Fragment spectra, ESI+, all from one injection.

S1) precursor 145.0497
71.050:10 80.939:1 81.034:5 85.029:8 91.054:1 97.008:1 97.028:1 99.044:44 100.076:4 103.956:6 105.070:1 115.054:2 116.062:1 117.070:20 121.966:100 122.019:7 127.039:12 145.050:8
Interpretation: The ion is C6H9O4+. Some main peaks are unassigned, so the spectrum may be mixed. tR 9.7 min.

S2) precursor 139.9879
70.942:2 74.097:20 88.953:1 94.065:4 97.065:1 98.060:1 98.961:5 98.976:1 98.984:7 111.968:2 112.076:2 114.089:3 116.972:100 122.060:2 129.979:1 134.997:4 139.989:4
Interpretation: Likely inorganic or metal-containing ion. tR 9.7 min.

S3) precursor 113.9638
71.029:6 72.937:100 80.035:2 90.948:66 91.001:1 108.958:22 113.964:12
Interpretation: Likely iron adduct ion: FeC2H4NO+. tR 9.6 min.

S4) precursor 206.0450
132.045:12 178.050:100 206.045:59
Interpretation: [M+H]+ of C10H7NO4; best candidate, uncertain: xanthurenic acid, O=C(O)c1cc(O)c2cccc(O)c2n1. Likely class: Quinolines and derivatives. tR 9.7 min.
Peaks:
206.045: precursor
178.050: C9H8NO3+ (loss of CO)
132.045: C8H6NO+ (loss of C2H2O3)
Candidates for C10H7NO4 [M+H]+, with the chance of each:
xanthurenic acid, O=C(O)c1cc(O)c2cccc(O)c2n1, p=65%
6-hydroxykynurenic acid, O=C(O)c1cc(=O)c2cc(O)ccc2[nH]1, p=4%
(8-hydroxy-4-oxo-1H-quinolin-2-yl) formate, O=COc1cc(=O)c2cccc(O)c2[nH]1, p=3%
other, p=28%

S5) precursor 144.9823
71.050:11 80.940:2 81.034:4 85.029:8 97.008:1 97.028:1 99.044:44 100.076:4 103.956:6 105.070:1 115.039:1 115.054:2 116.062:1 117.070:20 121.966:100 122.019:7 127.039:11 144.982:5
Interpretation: Likely inorganic or metal-containing ion. A better scan would help confirm this. tR 9.7 min.

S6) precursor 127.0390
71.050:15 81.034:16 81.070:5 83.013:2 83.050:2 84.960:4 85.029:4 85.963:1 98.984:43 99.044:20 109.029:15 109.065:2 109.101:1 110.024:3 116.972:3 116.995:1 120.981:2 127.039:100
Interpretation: The ion is C6H7O3+. tR 9.8 min.
Peaks:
127.039: precursor
109.029: C6H5O2+ (loss of H2O)
99.044: C5H7O2+ (loss of CO)
85.029: C4H5O2+ (loss of C2H2O)
83.050: C5H7O+ (loss of CO2)
81.034: C5H5O+ (loss of CH2O2)
71.050: C4H7O+ (loss of C2O2)

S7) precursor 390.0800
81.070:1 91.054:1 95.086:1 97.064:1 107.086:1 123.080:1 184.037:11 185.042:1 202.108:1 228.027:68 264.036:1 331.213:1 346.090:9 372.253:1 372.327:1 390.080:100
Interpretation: C16H17NNaO9+; most likely C16H17NO9 as [M+Na]+. No structure assigned. Another ion of the same compound would help confirm this. tR 9.6 min.
Peaks:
390.080: precursor
346.090: C15H17NNaO7+ (loss of CO2)
228.027: C10H7NNaO4+
184.037: C9H7NNaO2+

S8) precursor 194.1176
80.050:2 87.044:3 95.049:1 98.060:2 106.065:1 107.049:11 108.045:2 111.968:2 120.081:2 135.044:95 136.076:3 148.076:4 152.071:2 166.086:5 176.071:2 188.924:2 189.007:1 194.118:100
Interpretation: [M]+ of C11H16NO2; a weak lead is (4-carboxyphenyl)methyl-trimethylazanium, C[N+](C)(C)Cc1ccc(C(=O)O)cc1 or something close to it. tR 9.6 min.
Peaks:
194.118: precursor
166.086: C9H12NO2+ (loss of C2H4)
148.076: C9H10NO+ (loss of C2H6O)
135.044: C8H7O2+ (loss of C3H9N)
107.049: C7H7O+ (loss of C4H9NO)
Candidates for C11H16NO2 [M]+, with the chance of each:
(4-carboxyphenyl)methyl-trimethylazanium, C[N+](C)(C)Cc1ccc(C(=O)O)cc1, p=44%
(3-carboxyphenyl)methyl-trimethylazanium, C[N+](C)(C)Cc1cccc(C(=O)O)c1, p=6%
other, p=50%

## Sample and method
Sample origin: Solanum lycopersicum
Acquired on: Q Exactive
Study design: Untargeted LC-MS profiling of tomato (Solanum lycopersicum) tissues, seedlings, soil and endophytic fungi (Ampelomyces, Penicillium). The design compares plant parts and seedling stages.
Sample metadata: method: Scherzo column, positive ESI, Q Exactive; material: Surface; extract: moist swab (50% ethanol)
Study: Tomato Endophyte Positive Mode
